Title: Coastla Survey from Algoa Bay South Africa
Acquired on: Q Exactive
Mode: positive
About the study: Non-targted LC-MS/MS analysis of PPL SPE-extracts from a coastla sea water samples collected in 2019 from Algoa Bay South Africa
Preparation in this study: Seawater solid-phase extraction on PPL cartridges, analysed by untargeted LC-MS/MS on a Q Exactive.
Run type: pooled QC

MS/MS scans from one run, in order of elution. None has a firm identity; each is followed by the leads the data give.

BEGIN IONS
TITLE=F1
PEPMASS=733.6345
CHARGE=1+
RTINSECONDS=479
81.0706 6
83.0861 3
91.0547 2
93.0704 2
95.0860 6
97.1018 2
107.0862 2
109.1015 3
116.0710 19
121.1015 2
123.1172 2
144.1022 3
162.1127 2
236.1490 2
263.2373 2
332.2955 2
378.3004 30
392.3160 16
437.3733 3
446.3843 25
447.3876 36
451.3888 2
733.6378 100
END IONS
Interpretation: Low-mass fragments fit 162.1127 C7H16NO3+, 144.1022 C7H14NO2+, 121.1015 C9H13+, 116.0710 C5H10NO2+, 109.1015 C8H13+, 107.0862 C8H11+, 97.1018 C7H13+, 95.0860 C7H11+, 83.0861 C6H11+, 81.0706 C6H9+.

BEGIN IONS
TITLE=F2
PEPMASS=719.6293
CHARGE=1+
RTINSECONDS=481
81.0705 9 C6H9+
83.0861 4 C6H11+
93.0704 3 C7H9+
95.0860 10 C7H11+
97.1016 4 C7H13+
107.0858 2 C8H11+
109.1015 5 C8H13+
112.0762 3 C6H10NO+
115.0870 6 C5H11N2O+
116.0709 33 C5H10NO2+
121.1014 4 C9H13+
129.1026 3 C6H13N2O+
263.2368 3 C18H31O+
332.2949 3 C22H38NO+
378.3004 59 C23H40NO3+
380.3162 7 C23H42NO3+
437.3760 7 C26H49N2O3+
719.6299 100 precursor
END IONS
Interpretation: Best ion formula, uncertain: C44H83N2O5+.

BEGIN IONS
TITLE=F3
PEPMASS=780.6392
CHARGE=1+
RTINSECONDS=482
86.0970 7 C5H12N+
104.1074 100 C5H14NO+
118.0865 4 C5H12NO2+
132.1021 24 C6H14NO2+
150.0775 11
178.1075 5 C7H16NO4+
184.0735 18 C9H12O4+•
236.1493 17 C10H22NO5+
252.1441 11 C10H22NO6+
498.3788 8 C28H52NO6+
516.3895 8 C28H54NO7+
780.6362 81 precursor
END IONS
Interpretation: Likely formula C46H86NO8 ([M]+, ion C46H86NO8+). A better scan would help confirm this.

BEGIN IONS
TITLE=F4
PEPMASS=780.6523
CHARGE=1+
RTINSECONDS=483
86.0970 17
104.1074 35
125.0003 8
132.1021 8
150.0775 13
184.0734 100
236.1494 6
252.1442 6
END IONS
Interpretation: Low-mass fragments fit 150.0775 C6H8N5+, 132.1021 C6H14NO2+, 104.1074 C5H14NO+, 86.0970 C5H12N+.

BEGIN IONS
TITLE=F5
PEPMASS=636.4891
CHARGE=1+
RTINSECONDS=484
79.0548 5 C6H7+
81.0704 7 C6H9+
82.0659 4 C5H8N+
83.0862 8 C6H11+
93.0704 6 C7H9+
95.0860 9 C7H11+
97.1016 7 C7H13+
105.9960 4 C2H4NO2S+
107.0858 6 C8H11+
109.1016 5 C8H13+
121.1015 8 C9H13+
124.0065 40 C2H6NO3S+
135.1171 8 C10H15+
138.0220 7 C3H8NO3S+
149.1323 5 C11H17+
150.0220 14 C4H8NO3S+
152.0378 9 C4H10NO3S+
154.0168 15 C3H8NO4S+
258.2423 7 C15H32NO2+
278.2842 64 C19H36N+
360.2566 85 C19H38NO3S+
378.2673 100 C19H40NO4S+
600.4658 24 C34H66NO5S+ (loss of 2 H2O)
618.4760 30 C34H68NO6S+ (loss of H2O)
END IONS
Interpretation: Likely formula C34H69NO7S ([M+H]+, ion C34H70NO7S+).

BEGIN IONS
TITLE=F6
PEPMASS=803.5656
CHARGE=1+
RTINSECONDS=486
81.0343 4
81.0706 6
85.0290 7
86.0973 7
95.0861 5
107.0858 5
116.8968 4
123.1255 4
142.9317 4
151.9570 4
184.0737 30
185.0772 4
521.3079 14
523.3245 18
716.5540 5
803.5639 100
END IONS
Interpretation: Low-mass fragments fit 107.0858 C8H11+, 95.0861 C7H11+, 86.0973 C5H12N+, 85.0290 C4H5O2+, 81.0706 C6H9+, 81.0343 C5H5O+.

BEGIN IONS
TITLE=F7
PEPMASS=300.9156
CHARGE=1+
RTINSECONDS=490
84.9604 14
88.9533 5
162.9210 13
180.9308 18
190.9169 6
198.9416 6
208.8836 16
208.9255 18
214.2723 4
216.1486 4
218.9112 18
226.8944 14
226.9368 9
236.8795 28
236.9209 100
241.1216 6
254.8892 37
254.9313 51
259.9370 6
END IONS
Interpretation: Reads as inorganic or metal-containing ion.

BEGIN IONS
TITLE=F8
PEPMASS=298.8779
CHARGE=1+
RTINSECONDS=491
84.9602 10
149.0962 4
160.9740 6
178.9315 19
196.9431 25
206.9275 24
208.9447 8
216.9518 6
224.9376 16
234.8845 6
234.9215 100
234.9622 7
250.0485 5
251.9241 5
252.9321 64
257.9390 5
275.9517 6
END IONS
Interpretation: Reads as inorganic or metal-containing ion.
